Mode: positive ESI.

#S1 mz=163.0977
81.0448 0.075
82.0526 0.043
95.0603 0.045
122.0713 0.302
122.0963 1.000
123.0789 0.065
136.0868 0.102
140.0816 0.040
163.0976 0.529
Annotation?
Best ion formula, uncertain: C8H11N4+. Some main peaks are unassigned, so the spectrum may be mixed. Observed at 775 s.

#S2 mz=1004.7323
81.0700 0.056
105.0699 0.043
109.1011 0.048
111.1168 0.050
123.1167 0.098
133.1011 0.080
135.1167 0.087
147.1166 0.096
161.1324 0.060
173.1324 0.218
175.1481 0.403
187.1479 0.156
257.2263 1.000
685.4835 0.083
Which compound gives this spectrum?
Low-mass fragments fit 173.1324 C13H17+, 161.1324 C12H17+, 147.1166 C11H15+, 135.1167 C10H15+, 133.1011 C10H13+, 123.1167 C9H15+, 111.1168 C8H15+, 81.0700 C6H9+. No confident formula. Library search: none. Observed at 776 s.

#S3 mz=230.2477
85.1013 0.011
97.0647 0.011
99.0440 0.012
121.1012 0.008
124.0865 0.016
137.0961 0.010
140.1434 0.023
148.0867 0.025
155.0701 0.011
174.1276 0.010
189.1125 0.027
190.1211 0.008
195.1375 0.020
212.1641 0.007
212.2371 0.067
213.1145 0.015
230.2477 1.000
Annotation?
Likely formula C14H31NO ([M+H]+, ion C14H32NO+). Observed at 779 s.

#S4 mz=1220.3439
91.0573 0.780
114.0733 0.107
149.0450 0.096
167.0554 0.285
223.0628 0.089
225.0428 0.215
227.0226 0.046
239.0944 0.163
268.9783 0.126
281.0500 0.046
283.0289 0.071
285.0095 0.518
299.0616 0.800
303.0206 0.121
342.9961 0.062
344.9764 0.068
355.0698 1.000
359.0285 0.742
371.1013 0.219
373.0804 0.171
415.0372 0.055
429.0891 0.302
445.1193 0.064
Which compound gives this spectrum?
Reads as siloxane background ion. Estimated probability 0.95. Observed at 782 s.

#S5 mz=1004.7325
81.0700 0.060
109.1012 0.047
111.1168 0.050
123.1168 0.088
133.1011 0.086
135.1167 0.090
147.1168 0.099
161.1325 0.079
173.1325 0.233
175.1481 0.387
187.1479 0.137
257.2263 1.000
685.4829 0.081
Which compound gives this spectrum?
Low-mass fragments fit 173.1325 C13H17+, 161.1325 C12H17+, 147.1168 C11H15+, 135.1167 C10H15+, 133.1011 C10H13+, 123.1168 C9H15+, 111.1168 C8H15+, 81.0700 C6H9+. No confident formula. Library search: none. Observed at 783 s.

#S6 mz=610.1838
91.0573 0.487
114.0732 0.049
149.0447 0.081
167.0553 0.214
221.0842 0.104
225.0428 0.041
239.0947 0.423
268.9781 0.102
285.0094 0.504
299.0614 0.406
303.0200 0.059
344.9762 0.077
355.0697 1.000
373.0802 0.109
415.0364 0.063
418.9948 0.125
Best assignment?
Reads as siloxane background ion. Estimated probability 0.95. Observed at 783 s.

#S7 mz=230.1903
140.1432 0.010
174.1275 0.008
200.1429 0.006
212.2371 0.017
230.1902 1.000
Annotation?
Composition C16H24N+; not identified further. Estimated probability 0.95. Observed at 785 s.
Chance of each structure for C16H25NO [M+H-H2O]+: Butidrine, CCC(C)NCC(O)c1ccc2c(c1)CCCC2 30%; not listed 70%
Peak assignments: 140.1432 C9H18N+; 174.1275 C12H16N+; 200.1429 C14H18N+; 230.1902 precursor

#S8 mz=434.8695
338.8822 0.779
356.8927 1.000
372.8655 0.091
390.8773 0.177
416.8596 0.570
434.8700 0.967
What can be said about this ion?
Reads as inorganic or metal-containing ion. Estimated probability 0.80. Observed at 789 s.

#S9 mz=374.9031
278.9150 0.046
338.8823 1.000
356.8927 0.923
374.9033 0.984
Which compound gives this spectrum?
Reads as inorganic or metal-containing ion. Estimated probability 0.80. Observed at 790 s.

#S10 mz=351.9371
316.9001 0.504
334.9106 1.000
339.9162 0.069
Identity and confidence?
Reads as inorganic or metal-containing ion. Estimated probability 0.80. Observed at 792 s.

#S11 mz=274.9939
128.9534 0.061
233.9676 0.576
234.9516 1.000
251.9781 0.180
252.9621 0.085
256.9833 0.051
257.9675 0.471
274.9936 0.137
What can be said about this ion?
Reads as inorganic or metal-containing ion. Estimated probability 0.80. Observed at 792 s.

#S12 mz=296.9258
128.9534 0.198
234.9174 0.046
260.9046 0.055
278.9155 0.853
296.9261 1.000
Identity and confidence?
Reads as inorganic or metal-containing ion. Estimated probability 0.80. Observed at 793 s.

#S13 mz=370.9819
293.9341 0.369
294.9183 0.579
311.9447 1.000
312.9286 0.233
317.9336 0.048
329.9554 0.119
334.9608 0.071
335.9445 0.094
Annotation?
Reads as inorganic or metal-containing ion. Estimated probability 0.80. Observed at 794 s.

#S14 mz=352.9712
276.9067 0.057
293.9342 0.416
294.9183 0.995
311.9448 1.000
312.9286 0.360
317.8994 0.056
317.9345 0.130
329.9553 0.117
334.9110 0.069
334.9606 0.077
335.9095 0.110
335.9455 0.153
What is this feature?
Reads as inorganic or metal-containing ion. Estimated probability 0.80. Observed at 794 s.

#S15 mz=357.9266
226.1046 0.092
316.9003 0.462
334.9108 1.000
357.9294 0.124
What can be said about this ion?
Reads as inorganic or metal-containing ion. Estimated probability 0.80. Observed at 795 s.

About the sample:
Source given for the study: environmental samples
MS platform: Q Exactive
Material: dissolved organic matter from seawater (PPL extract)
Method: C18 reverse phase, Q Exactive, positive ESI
Extract: solid phase extraction (PPL), methanol
Title: Lab ETNP 2017 and 2018
